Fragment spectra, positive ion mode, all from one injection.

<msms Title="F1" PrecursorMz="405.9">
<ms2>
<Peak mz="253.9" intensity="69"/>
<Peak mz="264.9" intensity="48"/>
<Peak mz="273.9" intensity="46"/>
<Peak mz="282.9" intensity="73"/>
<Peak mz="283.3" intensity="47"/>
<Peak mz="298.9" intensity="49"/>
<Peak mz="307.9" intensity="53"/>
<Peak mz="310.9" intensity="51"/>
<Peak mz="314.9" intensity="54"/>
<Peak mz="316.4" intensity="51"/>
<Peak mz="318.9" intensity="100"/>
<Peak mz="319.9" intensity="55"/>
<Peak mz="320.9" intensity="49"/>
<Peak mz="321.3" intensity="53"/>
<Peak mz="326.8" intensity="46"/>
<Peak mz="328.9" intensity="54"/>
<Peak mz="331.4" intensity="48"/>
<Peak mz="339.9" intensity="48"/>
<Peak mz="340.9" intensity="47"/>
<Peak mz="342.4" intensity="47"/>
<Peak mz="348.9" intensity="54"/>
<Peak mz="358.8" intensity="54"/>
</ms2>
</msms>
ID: Likely inorganic or metal-containing ion. Confidence 0.65. It comes off at 1.4 min.

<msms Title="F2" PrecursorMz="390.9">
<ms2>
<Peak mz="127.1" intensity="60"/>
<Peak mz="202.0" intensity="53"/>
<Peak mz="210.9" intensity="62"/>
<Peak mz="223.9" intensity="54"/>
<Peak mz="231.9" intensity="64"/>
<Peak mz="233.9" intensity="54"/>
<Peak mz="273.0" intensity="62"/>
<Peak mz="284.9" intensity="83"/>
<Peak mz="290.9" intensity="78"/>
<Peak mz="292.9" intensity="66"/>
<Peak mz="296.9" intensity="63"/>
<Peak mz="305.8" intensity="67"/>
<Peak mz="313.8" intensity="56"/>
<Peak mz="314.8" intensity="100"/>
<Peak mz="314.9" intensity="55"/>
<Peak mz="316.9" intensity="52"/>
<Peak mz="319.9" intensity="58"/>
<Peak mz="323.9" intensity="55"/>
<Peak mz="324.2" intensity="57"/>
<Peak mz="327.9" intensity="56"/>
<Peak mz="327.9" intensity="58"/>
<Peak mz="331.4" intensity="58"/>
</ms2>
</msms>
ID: Likely inorganic or metal-containing ion. Confidence 0.65. It comes off at 1.6 min.

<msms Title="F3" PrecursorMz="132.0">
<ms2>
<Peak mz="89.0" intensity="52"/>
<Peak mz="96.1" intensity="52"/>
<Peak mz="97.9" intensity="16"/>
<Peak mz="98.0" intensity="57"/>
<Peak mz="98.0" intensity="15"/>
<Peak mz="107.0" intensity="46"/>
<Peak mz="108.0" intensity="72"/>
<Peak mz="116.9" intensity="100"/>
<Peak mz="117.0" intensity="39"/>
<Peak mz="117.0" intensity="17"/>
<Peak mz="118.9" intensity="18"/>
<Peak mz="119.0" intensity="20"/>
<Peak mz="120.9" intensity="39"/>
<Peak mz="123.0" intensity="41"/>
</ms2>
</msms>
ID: Likely inorganic or metal-containing ion. Confidence 0.65. It comes off at 1.5 min.

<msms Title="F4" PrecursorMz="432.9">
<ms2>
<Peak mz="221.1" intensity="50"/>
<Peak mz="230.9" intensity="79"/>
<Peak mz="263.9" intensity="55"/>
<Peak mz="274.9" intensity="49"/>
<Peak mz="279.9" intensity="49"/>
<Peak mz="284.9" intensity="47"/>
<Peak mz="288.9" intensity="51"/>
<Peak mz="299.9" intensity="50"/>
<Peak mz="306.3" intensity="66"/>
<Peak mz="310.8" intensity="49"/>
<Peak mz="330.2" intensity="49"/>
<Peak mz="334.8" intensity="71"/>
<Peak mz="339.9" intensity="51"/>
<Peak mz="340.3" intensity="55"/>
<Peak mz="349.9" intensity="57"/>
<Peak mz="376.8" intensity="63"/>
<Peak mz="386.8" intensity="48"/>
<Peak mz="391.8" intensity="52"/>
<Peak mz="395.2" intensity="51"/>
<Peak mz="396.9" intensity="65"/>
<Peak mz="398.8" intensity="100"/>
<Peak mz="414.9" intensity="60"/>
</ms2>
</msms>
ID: Likely inorganic or metal-containing ion. Confidence 0.65. It comes off at 1.5 min.

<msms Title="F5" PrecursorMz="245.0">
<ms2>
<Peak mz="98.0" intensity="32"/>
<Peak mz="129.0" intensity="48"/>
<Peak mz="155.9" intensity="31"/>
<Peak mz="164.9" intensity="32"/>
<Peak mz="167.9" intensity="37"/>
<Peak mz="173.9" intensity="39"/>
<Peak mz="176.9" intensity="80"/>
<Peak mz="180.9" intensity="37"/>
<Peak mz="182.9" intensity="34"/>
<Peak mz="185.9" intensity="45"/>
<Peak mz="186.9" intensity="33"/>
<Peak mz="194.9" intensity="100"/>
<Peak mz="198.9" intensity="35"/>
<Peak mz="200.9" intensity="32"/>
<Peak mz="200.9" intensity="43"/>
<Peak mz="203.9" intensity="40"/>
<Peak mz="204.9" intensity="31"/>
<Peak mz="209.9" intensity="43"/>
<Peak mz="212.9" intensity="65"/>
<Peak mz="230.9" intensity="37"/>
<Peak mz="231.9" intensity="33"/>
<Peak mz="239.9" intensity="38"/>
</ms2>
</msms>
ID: Likely inorganic or metal-containing ion. Confidence 0.65. It comes off at 1.4 min.

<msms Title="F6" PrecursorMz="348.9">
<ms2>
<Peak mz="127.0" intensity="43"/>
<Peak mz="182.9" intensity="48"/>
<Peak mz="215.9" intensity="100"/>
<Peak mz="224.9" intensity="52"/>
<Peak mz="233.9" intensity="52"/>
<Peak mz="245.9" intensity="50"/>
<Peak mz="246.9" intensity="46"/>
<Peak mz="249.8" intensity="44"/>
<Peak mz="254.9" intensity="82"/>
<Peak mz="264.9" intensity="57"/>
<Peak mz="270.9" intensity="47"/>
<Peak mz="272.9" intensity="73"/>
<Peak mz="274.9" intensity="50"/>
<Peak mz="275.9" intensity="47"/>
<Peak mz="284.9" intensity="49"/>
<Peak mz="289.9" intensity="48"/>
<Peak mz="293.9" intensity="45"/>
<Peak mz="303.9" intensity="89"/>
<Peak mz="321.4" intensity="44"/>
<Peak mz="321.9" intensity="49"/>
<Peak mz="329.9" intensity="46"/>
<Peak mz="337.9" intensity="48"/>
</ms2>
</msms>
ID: Likely inorganic or metal-containing ion. Confidence 0.65. It comes off at 1.6 min.

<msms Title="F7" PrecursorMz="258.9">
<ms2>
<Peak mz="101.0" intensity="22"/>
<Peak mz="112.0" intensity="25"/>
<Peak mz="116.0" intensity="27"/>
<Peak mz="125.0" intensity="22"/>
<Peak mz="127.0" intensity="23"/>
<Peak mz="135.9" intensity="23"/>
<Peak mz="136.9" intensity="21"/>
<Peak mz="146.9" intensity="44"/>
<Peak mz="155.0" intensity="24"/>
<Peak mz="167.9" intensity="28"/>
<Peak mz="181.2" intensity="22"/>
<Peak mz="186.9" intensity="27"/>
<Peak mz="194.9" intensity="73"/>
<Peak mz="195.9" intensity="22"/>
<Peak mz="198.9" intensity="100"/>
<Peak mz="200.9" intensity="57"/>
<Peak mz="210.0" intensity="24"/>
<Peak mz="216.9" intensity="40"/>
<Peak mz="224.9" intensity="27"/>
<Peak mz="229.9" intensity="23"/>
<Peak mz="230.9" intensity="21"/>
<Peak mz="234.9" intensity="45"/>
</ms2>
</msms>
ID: Likely inorganic or metal-containing ion. Confidence 0.65. It comes off at 1.7 min.

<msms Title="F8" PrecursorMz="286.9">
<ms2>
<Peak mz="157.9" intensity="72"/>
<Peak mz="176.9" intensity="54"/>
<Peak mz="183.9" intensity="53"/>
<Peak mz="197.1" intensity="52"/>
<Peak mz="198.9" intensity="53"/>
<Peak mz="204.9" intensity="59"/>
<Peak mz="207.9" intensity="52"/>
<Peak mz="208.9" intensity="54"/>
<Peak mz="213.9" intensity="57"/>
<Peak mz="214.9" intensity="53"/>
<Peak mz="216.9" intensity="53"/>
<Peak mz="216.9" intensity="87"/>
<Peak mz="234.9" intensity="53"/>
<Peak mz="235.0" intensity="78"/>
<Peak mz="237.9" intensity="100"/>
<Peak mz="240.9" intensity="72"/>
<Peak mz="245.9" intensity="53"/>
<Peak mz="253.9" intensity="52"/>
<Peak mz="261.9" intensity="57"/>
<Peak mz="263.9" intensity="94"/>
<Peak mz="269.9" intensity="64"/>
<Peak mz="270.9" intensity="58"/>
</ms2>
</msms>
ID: Likely inorganic or metal-containing ion. Confidence 0.65. It comes off at 1.3 min.

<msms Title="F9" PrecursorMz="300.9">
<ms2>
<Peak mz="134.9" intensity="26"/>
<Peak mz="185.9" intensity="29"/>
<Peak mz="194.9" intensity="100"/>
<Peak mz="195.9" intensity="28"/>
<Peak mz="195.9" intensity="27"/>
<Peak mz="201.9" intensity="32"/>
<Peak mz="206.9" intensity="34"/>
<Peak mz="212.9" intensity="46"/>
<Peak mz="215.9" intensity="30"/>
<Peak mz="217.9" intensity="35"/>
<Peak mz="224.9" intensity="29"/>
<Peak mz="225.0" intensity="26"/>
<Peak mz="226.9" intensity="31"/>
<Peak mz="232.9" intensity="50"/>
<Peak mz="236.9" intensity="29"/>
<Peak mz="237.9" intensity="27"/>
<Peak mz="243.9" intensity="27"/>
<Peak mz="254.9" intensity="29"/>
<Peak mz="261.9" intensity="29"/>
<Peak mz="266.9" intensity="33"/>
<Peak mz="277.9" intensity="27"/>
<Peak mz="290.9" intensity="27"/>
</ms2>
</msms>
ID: Likely inorganic or metal-containing ion. Confidence 0.65. It comes off at 1.8 min.

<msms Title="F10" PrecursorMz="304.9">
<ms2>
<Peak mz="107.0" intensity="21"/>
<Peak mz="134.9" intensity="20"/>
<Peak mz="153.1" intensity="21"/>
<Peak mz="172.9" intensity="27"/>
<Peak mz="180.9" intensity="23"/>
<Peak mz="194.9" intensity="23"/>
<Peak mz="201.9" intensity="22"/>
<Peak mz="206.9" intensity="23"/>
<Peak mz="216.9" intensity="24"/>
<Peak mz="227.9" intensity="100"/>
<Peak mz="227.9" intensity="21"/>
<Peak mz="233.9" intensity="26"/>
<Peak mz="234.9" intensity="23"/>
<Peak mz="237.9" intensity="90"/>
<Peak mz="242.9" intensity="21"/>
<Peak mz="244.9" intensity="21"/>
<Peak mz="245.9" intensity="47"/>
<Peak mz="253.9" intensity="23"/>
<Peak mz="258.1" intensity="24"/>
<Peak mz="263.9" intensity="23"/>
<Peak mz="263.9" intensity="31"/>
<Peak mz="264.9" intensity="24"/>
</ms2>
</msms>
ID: Likely inorganic or metal-containing ion. Confidence 0.65. It comes off at 1.6 min.

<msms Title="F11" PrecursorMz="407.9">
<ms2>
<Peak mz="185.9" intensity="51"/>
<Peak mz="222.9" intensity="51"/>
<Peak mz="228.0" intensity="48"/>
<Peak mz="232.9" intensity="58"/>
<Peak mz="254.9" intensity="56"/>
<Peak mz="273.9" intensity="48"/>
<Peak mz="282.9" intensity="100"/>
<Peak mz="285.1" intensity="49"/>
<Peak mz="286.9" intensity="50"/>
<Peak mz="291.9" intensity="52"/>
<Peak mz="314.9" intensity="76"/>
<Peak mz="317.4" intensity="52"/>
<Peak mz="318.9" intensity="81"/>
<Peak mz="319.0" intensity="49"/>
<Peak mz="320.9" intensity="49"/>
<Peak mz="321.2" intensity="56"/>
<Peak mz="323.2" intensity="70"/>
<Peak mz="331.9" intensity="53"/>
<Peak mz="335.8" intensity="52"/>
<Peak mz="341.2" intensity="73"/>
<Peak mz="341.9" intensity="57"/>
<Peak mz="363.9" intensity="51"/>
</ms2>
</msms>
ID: Likely inorganic or metal-containing ion. Confidence 0.65. It comes off at 1.3 min.

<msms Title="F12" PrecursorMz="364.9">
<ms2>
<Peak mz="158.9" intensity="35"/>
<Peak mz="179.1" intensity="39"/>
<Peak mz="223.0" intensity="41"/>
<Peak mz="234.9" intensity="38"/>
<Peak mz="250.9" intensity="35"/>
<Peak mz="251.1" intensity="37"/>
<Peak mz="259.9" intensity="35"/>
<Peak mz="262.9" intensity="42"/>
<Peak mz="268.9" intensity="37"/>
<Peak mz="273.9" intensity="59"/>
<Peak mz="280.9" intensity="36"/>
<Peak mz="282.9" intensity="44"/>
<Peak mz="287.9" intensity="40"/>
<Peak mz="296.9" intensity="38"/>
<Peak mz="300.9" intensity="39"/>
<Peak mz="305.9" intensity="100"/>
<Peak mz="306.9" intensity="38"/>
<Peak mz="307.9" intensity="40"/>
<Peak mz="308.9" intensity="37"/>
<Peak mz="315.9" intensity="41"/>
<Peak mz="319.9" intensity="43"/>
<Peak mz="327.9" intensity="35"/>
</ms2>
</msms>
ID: Likely inorganic or metal-containing ion. Confidence 0.65. It comes off at 1.9 min.

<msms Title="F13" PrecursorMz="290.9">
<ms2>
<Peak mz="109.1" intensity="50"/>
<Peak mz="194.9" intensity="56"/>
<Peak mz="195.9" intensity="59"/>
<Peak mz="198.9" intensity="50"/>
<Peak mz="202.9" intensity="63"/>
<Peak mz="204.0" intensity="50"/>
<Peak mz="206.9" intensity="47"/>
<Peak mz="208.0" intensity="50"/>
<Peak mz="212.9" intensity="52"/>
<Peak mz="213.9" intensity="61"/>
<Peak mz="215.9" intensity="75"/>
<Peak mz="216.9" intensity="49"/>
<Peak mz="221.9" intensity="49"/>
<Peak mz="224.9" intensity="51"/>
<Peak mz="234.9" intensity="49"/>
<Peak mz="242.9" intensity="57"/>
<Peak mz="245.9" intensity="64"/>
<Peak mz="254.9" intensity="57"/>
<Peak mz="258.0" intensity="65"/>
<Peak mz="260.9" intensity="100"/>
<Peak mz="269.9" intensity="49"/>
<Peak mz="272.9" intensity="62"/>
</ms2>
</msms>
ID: Likely inorganic or metal-containing ion. Confidence 0.65. It comes off at 1.5 min.

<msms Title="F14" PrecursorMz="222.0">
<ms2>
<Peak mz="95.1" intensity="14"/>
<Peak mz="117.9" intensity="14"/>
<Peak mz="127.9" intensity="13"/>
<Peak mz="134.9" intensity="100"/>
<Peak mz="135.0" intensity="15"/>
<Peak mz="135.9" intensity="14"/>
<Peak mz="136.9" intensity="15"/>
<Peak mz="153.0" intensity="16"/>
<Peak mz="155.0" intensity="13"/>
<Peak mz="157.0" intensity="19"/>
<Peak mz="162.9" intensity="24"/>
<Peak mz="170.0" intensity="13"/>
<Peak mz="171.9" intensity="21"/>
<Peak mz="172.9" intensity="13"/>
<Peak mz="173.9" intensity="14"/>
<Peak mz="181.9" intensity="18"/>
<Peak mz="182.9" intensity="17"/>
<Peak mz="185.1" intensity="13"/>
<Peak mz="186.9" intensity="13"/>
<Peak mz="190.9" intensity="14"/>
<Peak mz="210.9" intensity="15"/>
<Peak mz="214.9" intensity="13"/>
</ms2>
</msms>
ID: Likely inorganic or metal-containing ion. Confidence 0.65. It comes off at 1.5 min.

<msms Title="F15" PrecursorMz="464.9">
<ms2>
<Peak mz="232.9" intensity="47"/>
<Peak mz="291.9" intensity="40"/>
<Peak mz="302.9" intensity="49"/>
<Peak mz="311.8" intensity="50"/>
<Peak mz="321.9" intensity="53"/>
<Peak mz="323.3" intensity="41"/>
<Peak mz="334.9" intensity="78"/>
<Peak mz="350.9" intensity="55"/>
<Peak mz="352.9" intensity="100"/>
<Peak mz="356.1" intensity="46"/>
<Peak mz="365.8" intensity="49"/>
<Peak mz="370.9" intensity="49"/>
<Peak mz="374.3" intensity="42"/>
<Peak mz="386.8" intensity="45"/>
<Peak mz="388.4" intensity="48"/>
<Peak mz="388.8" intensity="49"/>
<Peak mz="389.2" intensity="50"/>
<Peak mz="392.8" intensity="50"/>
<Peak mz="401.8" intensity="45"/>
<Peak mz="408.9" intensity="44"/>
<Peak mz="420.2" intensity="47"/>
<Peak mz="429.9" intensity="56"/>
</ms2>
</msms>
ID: Likely inorganic or metal-containing ion. Confidence 0.65. It comes off at 1.7 min.

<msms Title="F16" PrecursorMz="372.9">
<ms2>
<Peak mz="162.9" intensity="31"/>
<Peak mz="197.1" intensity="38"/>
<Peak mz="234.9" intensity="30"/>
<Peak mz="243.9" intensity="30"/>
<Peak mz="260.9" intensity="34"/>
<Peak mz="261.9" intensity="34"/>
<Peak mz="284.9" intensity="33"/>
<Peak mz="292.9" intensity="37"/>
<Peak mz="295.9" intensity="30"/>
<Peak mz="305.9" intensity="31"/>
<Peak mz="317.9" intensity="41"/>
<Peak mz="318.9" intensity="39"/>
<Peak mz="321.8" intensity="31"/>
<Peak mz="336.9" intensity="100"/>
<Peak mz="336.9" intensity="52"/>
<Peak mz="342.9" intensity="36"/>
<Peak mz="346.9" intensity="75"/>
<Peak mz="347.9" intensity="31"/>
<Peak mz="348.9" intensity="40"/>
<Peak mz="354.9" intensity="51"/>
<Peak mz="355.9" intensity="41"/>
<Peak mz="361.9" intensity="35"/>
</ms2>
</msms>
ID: Likely inorganic or metal-containing ion. Confidence 0.65. It comes off at 1.6 min.

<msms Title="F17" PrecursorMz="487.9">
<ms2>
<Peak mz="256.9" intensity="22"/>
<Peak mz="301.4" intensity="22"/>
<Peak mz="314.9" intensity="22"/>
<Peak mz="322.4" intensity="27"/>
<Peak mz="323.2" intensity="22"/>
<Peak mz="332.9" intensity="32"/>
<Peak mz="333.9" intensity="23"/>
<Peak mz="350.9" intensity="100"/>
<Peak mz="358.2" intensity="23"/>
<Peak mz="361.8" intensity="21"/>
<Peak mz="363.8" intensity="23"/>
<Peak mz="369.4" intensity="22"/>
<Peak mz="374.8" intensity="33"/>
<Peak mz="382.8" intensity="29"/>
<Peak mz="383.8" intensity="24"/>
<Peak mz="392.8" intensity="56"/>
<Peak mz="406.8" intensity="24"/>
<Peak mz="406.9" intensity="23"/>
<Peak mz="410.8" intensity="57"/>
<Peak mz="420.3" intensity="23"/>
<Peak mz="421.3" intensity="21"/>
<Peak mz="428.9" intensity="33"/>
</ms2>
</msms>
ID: Likely inorganic or metal-containing ion. Confidence 0.65. It comes off at 1.4 min.

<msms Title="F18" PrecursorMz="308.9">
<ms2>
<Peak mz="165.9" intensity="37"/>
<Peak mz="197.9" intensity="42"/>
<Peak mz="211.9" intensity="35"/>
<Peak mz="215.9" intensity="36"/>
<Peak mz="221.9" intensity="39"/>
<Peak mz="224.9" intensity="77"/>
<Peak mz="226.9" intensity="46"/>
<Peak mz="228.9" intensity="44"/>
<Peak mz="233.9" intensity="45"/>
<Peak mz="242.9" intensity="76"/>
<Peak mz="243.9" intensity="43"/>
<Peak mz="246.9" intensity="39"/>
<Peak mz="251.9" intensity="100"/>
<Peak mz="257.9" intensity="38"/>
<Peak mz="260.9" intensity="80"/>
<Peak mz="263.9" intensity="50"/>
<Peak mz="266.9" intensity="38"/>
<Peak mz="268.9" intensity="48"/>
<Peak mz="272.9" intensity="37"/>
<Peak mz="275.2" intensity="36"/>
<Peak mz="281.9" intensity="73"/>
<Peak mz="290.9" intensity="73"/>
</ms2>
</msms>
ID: Likely inorganic or metal-containing ion. Confidence 0.65. It comes off at 1.6 min.

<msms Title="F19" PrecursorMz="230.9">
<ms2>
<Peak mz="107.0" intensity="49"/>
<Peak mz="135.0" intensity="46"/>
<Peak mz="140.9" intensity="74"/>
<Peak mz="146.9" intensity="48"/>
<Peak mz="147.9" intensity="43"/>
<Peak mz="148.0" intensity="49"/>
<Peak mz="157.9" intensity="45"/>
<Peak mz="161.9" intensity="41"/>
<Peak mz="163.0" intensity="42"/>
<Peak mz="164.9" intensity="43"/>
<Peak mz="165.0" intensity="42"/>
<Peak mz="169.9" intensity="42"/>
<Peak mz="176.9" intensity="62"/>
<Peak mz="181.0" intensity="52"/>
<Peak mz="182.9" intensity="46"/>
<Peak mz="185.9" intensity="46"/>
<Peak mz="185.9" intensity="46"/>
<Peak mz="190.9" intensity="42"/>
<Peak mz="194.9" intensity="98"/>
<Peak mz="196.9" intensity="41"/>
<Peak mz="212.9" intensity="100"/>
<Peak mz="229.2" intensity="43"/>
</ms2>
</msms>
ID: Likely inorganic or metal-containing ion. Confidence 0.65. It comes off at 1.7 min.

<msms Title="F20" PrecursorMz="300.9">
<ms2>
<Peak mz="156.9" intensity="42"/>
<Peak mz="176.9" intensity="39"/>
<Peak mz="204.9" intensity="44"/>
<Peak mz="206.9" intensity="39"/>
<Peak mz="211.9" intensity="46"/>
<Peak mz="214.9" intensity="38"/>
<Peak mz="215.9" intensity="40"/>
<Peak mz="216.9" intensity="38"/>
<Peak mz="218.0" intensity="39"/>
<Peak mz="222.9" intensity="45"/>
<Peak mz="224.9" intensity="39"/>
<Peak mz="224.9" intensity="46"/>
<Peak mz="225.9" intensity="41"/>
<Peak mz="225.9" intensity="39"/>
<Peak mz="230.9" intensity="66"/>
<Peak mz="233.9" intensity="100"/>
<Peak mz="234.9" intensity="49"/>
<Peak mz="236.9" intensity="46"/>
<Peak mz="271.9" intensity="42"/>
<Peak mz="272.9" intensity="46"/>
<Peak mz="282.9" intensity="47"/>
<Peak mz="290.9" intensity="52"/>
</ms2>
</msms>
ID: Likely inorganic or metal-containing ion. Confidence 0.65. It comes off at 1.8 min.

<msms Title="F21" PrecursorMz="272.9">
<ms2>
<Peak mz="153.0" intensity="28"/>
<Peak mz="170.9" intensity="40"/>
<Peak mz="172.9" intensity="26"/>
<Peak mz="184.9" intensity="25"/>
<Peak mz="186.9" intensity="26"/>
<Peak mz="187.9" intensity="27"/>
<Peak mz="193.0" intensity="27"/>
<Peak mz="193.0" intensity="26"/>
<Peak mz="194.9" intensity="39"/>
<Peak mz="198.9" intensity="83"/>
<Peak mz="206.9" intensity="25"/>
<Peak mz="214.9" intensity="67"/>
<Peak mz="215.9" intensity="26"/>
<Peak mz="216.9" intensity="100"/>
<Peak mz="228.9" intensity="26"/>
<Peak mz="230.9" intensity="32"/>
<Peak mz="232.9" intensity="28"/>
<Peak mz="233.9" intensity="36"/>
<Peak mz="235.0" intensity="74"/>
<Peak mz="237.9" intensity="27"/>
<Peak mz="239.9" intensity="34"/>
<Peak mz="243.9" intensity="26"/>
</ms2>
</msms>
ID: Likely inorganic or metal-containing ion. Confidence 0.65. It comes off at 1.4 min.

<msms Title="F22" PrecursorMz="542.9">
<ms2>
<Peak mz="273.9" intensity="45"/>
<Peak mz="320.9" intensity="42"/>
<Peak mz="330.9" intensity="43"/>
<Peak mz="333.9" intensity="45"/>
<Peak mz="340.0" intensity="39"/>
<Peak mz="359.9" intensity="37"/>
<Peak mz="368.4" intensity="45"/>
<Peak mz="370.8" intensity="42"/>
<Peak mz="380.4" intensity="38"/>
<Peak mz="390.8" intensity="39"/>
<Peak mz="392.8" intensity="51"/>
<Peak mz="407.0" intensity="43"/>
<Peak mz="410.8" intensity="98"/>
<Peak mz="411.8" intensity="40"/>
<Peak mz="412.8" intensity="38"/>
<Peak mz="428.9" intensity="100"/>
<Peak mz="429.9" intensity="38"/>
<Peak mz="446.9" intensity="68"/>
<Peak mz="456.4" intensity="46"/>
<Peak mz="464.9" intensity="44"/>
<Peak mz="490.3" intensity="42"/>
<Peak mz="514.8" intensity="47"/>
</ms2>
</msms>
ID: Likely inorganic or metal-containing ion. Confidence 0.65. It comes off at 1.6 min.

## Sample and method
The study covers: Acropora yongei, Pocillopora damicornis, Bryopsis, Halimeda
MS platform: maXis
Study design: Laboratory experiment in which the coral Acropora yongei was placed in direct and indirect interaction with two algae species, another coral species, and cold temperature. The design tests how these interactions alter coral and algal metabolite profiles.
Method: maXis instrument
Dataset: coral-algae laboratory interaction experiments
